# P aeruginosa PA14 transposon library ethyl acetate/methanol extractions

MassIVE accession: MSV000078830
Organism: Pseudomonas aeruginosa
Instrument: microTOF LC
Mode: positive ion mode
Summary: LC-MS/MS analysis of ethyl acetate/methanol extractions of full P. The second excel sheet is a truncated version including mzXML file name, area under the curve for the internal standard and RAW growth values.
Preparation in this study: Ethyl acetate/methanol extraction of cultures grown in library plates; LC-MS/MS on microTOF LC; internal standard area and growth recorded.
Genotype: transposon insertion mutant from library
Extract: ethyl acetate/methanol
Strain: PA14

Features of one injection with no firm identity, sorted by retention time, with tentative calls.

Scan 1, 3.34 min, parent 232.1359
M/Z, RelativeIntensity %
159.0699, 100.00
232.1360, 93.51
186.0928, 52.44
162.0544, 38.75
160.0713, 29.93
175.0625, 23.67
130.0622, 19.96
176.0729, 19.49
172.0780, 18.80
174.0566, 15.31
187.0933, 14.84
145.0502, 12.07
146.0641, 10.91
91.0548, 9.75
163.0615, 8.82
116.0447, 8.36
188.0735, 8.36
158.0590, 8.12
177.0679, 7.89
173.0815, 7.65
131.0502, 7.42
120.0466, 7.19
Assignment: Reads as calcium adduct ion (CaC13H22N+).

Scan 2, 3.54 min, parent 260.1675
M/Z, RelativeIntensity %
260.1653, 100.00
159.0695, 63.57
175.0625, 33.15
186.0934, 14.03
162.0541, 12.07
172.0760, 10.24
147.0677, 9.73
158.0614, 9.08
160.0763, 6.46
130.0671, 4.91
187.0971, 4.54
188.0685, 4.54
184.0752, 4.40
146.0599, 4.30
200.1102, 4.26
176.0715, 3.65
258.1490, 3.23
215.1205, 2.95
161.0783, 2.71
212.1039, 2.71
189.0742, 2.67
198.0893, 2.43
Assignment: Reads as calcium adduct ion (CaC15H26N+).

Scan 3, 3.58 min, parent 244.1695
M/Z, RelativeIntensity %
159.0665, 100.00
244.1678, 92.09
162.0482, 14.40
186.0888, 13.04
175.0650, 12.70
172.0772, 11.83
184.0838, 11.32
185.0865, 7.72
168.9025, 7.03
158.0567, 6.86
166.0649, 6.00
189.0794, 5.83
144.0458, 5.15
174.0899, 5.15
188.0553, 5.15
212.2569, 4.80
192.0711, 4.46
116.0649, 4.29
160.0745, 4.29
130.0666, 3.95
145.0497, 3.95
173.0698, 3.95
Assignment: Likely formula C16H21NO ([M+H]+, ion C16H22NO+). Likely class: Quinolines and derivatives.
Assigned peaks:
144.0458 = C9H6NO+ (loss of C7H16)
160.0745 = C10H10NO+ (loss of C6H12)
172.0772 = C11H10NO+ (loss of C5H12)
174.0899 = C11H12NO+ (loss of C5H10)
244.1678 = C16H22NO+ precursor
Structure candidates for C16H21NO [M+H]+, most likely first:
HHQ, CCCCCCCc1cc(=O)c2ccccc2[nH]1 0.21
not listed 0.79
